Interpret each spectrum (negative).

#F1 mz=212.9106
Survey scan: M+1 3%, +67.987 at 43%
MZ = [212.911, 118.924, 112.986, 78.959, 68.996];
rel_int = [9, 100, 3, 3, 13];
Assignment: Likely inorganic or metal-containing ion. Retention time: 8.2 min. Energy setting: 60.

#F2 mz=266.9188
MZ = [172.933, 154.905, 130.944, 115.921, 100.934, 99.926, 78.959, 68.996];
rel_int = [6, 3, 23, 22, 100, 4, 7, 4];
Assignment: Likely inorganic or metal-containing ion. Retention time: 8.2 min. Energy setting: 60.

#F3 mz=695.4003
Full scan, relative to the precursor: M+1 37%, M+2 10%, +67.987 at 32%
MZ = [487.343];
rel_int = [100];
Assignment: C37H59O12-; most likely C36H58O10 as [M+HCOO]-. No structure assigned. Class: Prenol lipids. This scan alone may not settle the call. Retention time: 8.3 min. Energy setting: 60.
Possible structures for C36H58O10 [M+HCOO]- (probability): Pedunculoside, CC1CCC2(C(=O)OC3OC(CO)C(O)C(O)C3O)CCC3(C)C(=CCC4C5(C)CCC(O)C(C)(CO)C5CCC43C)C2C1(C)O: 0.12; CC1(C)CCC2(C(=O)OC3OC(CO)C(O)C(O)C3O)CCC3(C)C(=CCC4C5(C)CC(O)C(O)C(C)(C)C5CCC43C)C2C1O: 0.06; quadranoside IV, CC1CCC2(C(=O)OC3OC(CO)C(O)C(O)C3O)CCC3(C)C(=CCC4C5(C)CC(O)C(O)C(C)(CO)C5CCC43C)C2C1C: 0.04; Rosamultin, CC1CCC2(C(=O)OC3OC(CO)C(O)C(O)C3O)CCC3(C)C(=CCC4C5(C)CC(O)C(O)C(C)(C)C5CCC43C)C2C1(C)O: 0.04; CC1(C)CCC2(C(=O)OC3OC(CO)C(O)C(O)C3O)CCC3(C)C(=CCC4C5(CO)CC(O)C(O)C(C)(C)C5CCC43C)C2C1: 0.03; something else: 0.71
Assigned peaks: 487.343: C30H47O5-

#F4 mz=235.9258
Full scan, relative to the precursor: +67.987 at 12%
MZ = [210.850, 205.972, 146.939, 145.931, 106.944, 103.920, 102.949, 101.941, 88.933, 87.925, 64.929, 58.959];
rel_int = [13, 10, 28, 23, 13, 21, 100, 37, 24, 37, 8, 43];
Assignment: Likely inorganic or metal-containing ion. Retention time: 8.3 min. Energy setting: 60.

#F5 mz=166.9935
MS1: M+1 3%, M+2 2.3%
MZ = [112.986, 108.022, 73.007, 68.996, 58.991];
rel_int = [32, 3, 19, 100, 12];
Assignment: [M-H]- of C3H2F6O, probably Hexafluoro-2-propanol, OC(C(F)(F)F)C(F)(F)F. Retention time: 8.3 min. Energy setting: 60.
Possible structures for C3H2F6O [M-H]- (probability): Hexafluoro-2-propanol, OC(C(F)(F)F)C(F)(F)F: 0.72; something else: 0.28
Assigned peaks: 68.996: CF3-

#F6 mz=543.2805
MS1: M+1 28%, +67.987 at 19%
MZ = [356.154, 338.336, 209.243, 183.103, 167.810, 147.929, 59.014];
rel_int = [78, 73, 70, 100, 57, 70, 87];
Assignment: Ion formula probably C27H43O11-. This scan alone may not settle the call. Some main peaks are unassigned, so the spectrum may be mixed. Retention time: 8.3 min. Energy setting: 60.

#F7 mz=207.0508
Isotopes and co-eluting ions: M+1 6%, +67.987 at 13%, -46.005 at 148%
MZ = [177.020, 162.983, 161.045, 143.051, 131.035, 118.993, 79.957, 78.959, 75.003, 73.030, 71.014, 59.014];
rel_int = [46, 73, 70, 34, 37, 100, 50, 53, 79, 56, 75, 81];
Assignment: Composition C7H11O7-; not identified further. Some main peaks are unassigned, so the spectrum may be mixed. Retention time: 8.3 min. Energy setting: 60.

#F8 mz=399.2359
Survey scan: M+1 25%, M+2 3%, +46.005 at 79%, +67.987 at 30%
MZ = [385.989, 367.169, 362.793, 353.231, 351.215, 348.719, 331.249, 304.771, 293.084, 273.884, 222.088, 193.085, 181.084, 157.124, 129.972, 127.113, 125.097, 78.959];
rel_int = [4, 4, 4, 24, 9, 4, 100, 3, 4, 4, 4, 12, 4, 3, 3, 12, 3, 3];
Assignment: Ion formula probably C19H36NaO7-. Class: Fatty Acyls. This ion alone may not settle the call. Retention time: 8.3 min. Energy setting: 60.
Assigned peaks: 127.113: C8H15O-; 193.085: C9H14NaO3-; 331.249: C18H35O5-; 351.215: C18H32NaO5-; 353.231: C18H34NaO5-

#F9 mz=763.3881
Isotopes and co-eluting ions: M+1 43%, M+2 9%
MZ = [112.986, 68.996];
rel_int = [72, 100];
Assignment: Ion formula probably C38H60NaO14-. This ion alone may not settle the call. Retention time: 8.4 min. Energy setting: 60.
Assigned peaks: 68.996: CH2NaO2-; 112.986: C2H2NaO4-

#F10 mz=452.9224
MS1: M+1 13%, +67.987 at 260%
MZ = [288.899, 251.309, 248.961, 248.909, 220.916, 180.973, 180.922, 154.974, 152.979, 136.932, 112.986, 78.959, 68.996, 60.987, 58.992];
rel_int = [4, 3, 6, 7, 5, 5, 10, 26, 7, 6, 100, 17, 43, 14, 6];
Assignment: Likely inorganic or metal-containing ion. Retention time: 8.4 min. Energy setting: 60.

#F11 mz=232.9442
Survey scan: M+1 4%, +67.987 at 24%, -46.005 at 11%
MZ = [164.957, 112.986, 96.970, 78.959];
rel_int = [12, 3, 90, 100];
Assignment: Likely inorganic or metal-containing ion. Retention time: 8.5 min. Energy setting: 60.

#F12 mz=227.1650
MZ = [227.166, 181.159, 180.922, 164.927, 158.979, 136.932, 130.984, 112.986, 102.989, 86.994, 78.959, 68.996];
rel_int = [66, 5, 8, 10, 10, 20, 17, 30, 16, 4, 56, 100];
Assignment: Ion formula probably C13H23O3-. Some main peaks are unassigned, so the spectrum may be mixed. The spectrum may be mixed. Retention time: 8.5 min. Energy setting: 60.

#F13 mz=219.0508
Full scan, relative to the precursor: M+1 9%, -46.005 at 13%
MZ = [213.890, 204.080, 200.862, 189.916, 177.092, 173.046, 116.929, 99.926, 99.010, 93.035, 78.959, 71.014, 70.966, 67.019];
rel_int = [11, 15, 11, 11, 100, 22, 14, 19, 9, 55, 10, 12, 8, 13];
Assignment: Composition C8H11O7-; not identified further. Retention time: 8.5 min. Energy setting: 60.

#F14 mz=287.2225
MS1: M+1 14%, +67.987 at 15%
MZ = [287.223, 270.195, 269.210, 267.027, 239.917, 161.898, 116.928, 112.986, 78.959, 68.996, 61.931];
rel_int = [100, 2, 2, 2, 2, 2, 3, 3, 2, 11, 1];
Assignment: Ion formula probably C16H31O4-. This scan alone may not settle the call. Retention time: 8.5 min. Energy setting: 60.

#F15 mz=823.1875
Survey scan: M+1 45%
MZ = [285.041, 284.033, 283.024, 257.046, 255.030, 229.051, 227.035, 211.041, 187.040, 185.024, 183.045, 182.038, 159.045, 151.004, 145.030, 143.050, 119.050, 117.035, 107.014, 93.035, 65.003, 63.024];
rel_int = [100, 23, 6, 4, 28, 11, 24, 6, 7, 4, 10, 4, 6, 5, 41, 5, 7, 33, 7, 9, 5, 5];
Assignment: [M-H]- of C43H36O17; a weak lead is CC(=O)OC1C(COC(=O)C=Cc2ccc(O)cc2)OC(Oc2c(-c3ccc(O)cc3)oc3cc(O)cc(O)c3c2=O)C(OC(=O)C=Cc2ccc(O)cc2)C1OC(C)=O or something close to it. Class: Flavonoids. Retention time: 8.6 min. Energy setting: 60.
Possible structures for C43H36O17 [M-H]- (probability): CC(=O)OC1C(COC(=O)C=Cc2ccc(O)cc2)OC(Oc2c(-c3ccc(O)cc3)oc3cc(O)cc(O)c3c2=O)C(OC(=O)C=Cc2ccc(O)cc2)C1OC(C)=O: 0.22; CC(=O)OCC1OC(Oc2c(-c3ccc(O)cc3)oc3cc(O)cc(O)c3c2=O)C(OC(=O)C=Cc2ccc(O)cc2)C(OC(C)=O)C1OC(=O)C=Cc1ccc(O)cc1: 0.11; CC(=O)OC1C(Oc2c(-c3ccc(O)cc3)oc3cc(O)cc(O)c3c2=O)OC(COC(=O)C=Cc2ccc(O)cc2)C(OC(=O)C=Cc2ccc(O)cc2)C1OC(C)=O: 0.09; something else: 0.58
Assigned peaks: 63.024: C5H3-; 65.003: C4HO-; 93.035: C6H5O-; 117.035: C8H5O-; 119.050: C8H7O-; 143.050: C10H7O-; 145.030: C9H5O2-; 159.045: C10H7O2-; 183.045: C12H7O2-; 187.040: C11H7O3-; 211.041: C13H7O3-; 227.035: C13H7O4-; 229.051: C13H9O4-; 257.046: C14H9O5-; 284.033: C15H8O6-•; 285.041: C15H9O6-

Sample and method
Species: Quercus ilex
Acquired on: Thermo Q Exactive Orbitrap
Material: leaf
Method: negative mode
Time: day 12
Treatment: control (watered, not inoculated)
Sample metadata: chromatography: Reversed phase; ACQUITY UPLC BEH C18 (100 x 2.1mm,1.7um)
Title: Untargeted metabolomics of Quercus ilex seedlings under drought and Phytophthora cinnamomi inoculation stresses
Repository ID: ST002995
